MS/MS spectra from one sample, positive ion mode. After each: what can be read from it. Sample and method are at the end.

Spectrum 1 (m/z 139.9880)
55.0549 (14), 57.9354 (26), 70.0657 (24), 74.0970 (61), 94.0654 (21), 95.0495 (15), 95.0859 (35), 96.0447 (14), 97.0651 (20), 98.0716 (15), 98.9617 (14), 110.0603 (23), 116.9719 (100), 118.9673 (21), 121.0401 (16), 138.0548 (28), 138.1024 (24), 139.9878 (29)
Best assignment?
Unknown. tR 193 s.

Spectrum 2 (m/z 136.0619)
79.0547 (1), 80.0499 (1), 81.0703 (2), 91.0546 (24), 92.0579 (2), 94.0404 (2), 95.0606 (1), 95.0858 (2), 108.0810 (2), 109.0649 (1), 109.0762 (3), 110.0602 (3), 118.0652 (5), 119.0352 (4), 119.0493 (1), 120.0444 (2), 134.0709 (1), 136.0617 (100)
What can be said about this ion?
Best ion formula, uncertain: C5H6N5+. tR 194 s.

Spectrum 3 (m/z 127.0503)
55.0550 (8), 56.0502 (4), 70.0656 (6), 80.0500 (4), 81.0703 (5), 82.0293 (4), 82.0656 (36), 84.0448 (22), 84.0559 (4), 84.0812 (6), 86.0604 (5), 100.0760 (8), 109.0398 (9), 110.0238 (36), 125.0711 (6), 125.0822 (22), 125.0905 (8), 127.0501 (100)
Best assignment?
Likely formula C5H6N2O2 ([M+H]+, ion C5H7N2O2+). tR 195 s.

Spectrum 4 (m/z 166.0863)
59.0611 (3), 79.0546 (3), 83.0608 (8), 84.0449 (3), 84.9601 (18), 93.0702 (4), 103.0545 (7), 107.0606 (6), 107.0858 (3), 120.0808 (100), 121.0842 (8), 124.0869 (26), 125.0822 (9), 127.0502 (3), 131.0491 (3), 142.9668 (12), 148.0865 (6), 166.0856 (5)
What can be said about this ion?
[M+H]+ of C9H11NO2; probably Phenylalanine, NC(Cc1ccccc1)C(=O)O or a near isomer. tR 195 s.
Candidates for C9H11NO2 [M+H]+, with the chance of each: Phenylalanine, NC(Cc1ccccc1)C(=O)O 42%; not listed 58%
Fragment ions: 93.0702 C7H9+ (loss of C2H3NO2); 103.0545 C8H7+ (loss of CH5NO2); 120.0808 C8H10N+ (loss of CH2O2); 166.0856 precursor

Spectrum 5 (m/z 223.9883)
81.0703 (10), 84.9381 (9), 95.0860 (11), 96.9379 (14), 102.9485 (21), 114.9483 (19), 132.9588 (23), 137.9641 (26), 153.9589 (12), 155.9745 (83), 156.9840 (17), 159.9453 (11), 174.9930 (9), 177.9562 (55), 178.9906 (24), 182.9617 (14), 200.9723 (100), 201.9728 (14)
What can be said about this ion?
Likely inorganic or metal-containing ion. tR 199 s.

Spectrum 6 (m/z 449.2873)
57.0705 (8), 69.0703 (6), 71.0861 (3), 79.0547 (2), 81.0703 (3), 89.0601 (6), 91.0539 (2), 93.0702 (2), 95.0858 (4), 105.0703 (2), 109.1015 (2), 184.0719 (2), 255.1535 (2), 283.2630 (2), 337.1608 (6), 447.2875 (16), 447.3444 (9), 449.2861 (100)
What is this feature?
Fragments with one fitting formula: 109.1015 C8H13+, 105.0703 C8H9+, 95.0858 C7H11+, 93.0702 C7H9+, 91.0539 C7H7+, 89.0601 C4H9O2+, 81.0703 C6H9+, 79.0547 C6H7+, 71.0861 C5H11+, 69.0703 C5H9+, 57.0705 C4H9+. Commonly read as 89.0601 (polyethylene glycol unit), though other structures fit. tR 200 s.

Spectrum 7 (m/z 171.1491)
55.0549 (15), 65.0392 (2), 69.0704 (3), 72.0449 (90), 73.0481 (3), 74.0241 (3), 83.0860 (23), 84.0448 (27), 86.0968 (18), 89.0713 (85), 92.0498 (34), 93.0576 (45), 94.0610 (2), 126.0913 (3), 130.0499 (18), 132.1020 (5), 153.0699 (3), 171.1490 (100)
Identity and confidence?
Likely formula C9H18N2O ([M+H]+, ion C9H19N2O+). tR 202 s.
Candidates for C9H18N2O [M+H]+, with the chance of each: 3-Cyclohexyl-1,1-dimethylurea, CN(C)C(=O)NC1CCCCC1 36%; not listed 64%
Fragment ions: 55.0549 C4H7+; 72.0449 C3H6NO+ (loss of C6H13N); 83.0860 C6H11+ (loss of C3H8N2O); 84.0448 C4H6NO+ (loss of C5H13N); 86.0968 C5H12N+ (loss of C4H7NO); 89.0713 C3H9N2O+ (loss of C6H10); 92.0498 C6H6N+ (loss of C3H13NO); 93.0576 C6H7N+•; 171.1490 precursor

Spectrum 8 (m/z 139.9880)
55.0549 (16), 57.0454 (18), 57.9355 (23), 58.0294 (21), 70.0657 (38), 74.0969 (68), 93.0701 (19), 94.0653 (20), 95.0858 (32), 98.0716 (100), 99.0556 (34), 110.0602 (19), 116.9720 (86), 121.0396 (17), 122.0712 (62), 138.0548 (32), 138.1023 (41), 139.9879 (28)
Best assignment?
No annotation. tR 204 s.

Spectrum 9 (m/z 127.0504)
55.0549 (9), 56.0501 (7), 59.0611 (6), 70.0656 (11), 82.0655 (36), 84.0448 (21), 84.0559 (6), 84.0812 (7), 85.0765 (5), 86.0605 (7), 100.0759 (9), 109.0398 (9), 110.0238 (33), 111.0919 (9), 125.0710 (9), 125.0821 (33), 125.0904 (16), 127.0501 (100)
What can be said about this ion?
Likely formula C5H6N2O2 ([M+H]+, ion C5H7N2O2+). tR 206 s.

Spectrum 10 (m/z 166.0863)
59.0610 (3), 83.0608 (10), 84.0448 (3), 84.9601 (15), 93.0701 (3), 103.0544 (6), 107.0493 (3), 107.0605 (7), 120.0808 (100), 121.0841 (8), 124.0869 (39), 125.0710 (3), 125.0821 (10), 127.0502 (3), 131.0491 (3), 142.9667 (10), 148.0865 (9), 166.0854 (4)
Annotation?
Likely Phenylalanine, NC(Cc1ccccc1)C(=O)O (C9H11NO2, [M+H]+). Likely class: Carboxylic acids and derivatives. tR 206 s.
Candidates for C9H11NO2 [M+H]+, with the chance of each: Phenylalanine, NC(Cc1ccccc1)C(=O)O 87%; not listed 13%
Fragment ions: 103.0544 C8H7+ (loss of CH5NO2); 120.0808 C8H10N+ phenylalanine immonium; 166.0854 precursor

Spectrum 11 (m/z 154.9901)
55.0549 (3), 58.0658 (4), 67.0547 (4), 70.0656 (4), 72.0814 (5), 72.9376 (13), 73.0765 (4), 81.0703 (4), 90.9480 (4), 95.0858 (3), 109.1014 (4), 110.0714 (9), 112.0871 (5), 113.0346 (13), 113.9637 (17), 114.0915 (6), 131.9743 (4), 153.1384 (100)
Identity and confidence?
Not annotated. tR 207 s.

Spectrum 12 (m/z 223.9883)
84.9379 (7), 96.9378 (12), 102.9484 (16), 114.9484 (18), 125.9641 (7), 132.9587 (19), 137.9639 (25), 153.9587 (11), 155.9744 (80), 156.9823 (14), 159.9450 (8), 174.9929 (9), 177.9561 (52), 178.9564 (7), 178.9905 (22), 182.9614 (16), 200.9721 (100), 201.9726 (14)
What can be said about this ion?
Likely inorganic or metal-containing ion. tR 209 s.

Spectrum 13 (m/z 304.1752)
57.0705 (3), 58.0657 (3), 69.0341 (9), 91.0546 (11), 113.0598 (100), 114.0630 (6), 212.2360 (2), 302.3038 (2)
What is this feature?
Likely C=C(C)C(=O)OCCOCCOCCOC(=O)C(=C)C (C14H22O6, [M+NH4]+). Likely class: Carboxylic acids and derivatives. tR 210 s.
Candidates for C14H22O6 [M+NH4]+, with the chance of each: C=C(C)C(=O)OCCOCCOCCOC(=O)C(=C)C 75%; not listed 25%
Fragment ions: 69.0341 C4H5O+ (piece *C(=O)C(=C)C); 91.0546 C7H7+; 113.0598 C6H9O2+ (piece *CCOC(=O)C(=C)C)

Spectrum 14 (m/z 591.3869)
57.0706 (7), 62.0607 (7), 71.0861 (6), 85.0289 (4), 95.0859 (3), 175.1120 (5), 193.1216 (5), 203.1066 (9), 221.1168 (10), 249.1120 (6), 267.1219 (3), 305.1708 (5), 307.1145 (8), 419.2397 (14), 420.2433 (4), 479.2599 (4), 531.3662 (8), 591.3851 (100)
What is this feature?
Likely formula C32H56O8 ([M+Na]+, ion C32H56NaO8+). tR 213 s.
Fragment ions: 57.0706 C4H9+; 71.0861 C5H11+; 85.0289 C4H5O2+; 95.0859 C7H11+; 175.1120 C12H15O+; 193.1216 C12H17O2+; 203.1066 C13H15O2+; 221.1168 C13H17O3+; 249.1120 C14H17O4+; 267.1219 C14H19O5+; 305.1708 C16H26NaO4+; 307.1145 C14H20NaO6+; 419.2397 C22H36NaO6+; 479.2599 C24H40NaO8+; 531.3662 C30H52NaO6+ (loss of C2H4O2); 591.3851 precursor

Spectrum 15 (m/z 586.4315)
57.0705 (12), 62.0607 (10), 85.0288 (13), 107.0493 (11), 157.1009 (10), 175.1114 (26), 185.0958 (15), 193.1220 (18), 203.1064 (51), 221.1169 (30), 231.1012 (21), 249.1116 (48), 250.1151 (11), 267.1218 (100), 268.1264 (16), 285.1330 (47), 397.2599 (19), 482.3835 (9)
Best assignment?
Best ion formula, uncertain: C32H60NO8+. tR 214 s.
Fragment ions: 57.0705 C4H9+; 85.0288 C4H5O2+; 107.0493 C7H7O+; 157.1009 C12H13+; 175.1114 C12H15O+; 185.0958 C13H13O+; 193.1220 C12H17O2+; 203.1064 C13H15O2+; 221.1169 C13H17O3+; 231.1012 C14H15O3+; 249.1116 C14H17O4+; 267.1218 C14H19O5+; 285.1330 C14H21O6+; 397.2599 C22H37O6+; 482.3835 C28H52NO5+

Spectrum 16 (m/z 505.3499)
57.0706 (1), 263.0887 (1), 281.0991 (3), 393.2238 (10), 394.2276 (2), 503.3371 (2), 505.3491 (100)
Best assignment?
Best ion formula, uncertain: C28H50NaO6+. tR 214 s.
Fragment ions: 57.0706 C4H9+; 263.0887 C12H16NaO5+; 281.0991 C12H18NaO6+; 393.2238 C20H34NaO6+; 505.3491 precursor

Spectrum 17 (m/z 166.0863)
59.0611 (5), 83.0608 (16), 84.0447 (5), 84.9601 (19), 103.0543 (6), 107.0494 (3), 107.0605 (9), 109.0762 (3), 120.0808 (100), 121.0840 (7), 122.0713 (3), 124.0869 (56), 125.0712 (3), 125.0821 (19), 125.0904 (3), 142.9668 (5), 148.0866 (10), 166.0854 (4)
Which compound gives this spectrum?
Likely Phenylalanine, NC(Cc1ccccc1)C(=O)O (C9H11NO2, [M+H]+). tR 218 s.

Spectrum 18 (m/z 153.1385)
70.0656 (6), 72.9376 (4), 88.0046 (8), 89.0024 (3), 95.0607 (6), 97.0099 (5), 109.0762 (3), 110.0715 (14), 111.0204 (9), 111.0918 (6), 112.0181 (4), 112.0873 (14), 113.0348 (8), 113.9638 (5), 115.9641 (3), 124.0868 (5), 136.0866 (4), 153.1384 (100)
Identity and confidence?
Best ion formula, uncertain: C9H17N2+. A better scan would help confirm this. tR 227 s.

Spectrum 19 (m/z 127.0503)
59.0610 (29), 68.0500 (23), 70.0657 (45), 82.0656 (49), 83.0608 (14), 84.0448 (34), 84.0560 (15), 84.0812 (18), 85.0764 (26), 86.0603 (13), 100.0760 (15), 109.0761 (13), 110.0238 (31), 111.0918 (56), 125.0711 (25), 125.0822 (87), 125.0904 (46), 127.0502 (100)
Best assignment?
Likely formula C5H6N2O2 ([M+H]+, ion C5H7N2O2+). Much of the strong signal is not assigned to this ion. tR 230 s.

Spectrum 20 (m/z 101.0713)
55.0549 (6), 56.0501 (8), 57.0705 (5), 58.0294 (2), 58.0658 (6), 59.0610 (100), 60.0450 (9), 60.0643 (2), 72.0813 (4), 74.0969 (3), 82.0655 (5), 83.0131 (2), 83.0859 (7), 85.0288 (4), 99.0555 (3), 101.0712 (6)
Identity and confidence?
Likely formula C4H8N2O ([M+H]+, ion C4H9N2O+). tR 232 s.
Fragment ions: 56.0501 C3H6N+ (loss of CH3NO); 58.0658 C3H8N+ (loss of HNCO); 59.0610 C2H7N2+ (loss of C2H2O); 60.0450 C2H6NO+ (loss of C2H3N); 101.0712 precursor

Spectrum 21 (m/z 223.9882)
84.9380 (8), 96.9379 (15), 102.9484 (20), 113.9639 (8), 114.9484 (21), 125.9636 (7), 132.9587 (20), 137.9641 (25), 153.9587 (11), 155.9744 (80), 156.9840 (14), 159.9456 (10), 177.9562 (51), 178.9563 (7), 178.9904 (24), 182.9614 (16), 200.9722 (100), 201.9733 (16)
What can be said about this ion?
Likely inorganic or metal-containing ion. tR 232 s.

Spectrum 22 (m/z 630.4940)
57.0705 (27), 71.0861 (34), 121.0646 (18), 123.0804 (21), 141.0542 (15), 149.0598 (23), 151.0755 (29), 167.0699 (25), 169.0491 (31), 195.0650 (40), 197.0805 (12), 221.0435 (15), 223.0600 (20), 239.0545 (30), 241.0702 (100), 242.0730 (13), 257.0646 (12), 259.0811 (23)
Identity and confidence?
Fragments with one fitting formula: 71.0861 C5H11+, 57.0705 C4H9+. tR 233 s.

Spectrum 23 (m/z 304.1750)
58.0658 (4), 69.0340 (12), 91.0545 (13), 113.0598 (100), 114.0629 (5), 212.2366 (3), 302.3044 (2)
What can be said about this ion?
Likely C=C(C)C(=O)OCCOCCOCCOC(=O)C(=C)C (C14H22O6, [M+NH4]+). Likely class: Carboxylic acids and derivatives. tR 235 s.
Candidates for C14H22O6 [M+NH4]+, with the chance of each: C=C(C)C(=O)OCCOCCOCCOC(=O)C(=C)C 75%; not listed 25%
Fragment ions: 69.0340 C4H5O+ (piece *C(=O)C(=C)C); 91.0545 C7H7+; 113.0598 C6H9O2+ (piece *CCOC(=O)C(=C)C)

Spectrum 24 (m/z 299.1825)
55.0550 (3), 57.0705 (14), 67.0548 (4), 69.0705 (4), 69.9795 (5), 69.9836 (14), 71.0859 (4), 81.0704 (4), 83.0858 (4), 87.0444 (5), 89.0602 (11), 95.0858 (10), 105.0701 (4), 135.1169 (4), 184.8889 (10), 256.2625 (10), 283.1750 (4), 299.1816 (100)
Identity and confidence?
Likely formula C14H28O5 ([M+Na]+, ion C14H28NaO5+). tR 236 s.
Candidates for C14H28O5 [M+Na]+, with the chance of each: 2,3,14-trihydroxytetradecanoic acid, O=C(O)C(O)C(O)CCCCCCCCCCCO 10%; not listed 90%
Fragment ions: 55.0550 C4H7+; 57.0705 C4H9+; 67.0548 C5H7+; 69.0705 C5H9+; 71.0859 C5H11+; 81.0704 C6H9+; 83.0858 C6H11+; 87.0444 C4H7O2+; 89.0602 C4H9O2+; 95.0858 C7H11+; 105.0701 C8H9+; 135.1169 C10H15+; 299.1816 precursor

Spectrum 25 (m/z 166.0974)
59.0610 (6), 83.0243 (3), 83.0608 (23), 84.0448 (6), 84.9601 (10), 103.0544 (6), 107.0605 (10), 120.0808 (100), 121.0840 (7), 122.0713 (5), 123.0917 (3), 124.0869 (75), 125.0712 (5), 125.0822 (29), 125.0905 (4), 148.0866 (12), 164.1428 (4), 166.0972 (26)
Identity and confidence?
Ion formula C8H12N3O+; adduct and structure open. tR 237 s.

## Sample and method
Instrument: Q Exactive Plus
Sample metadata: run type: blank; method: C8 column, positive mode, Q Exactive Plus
Title: carnitine treatment, acute stage Chagas disease, liver and oesophagus, positive mode
Accession: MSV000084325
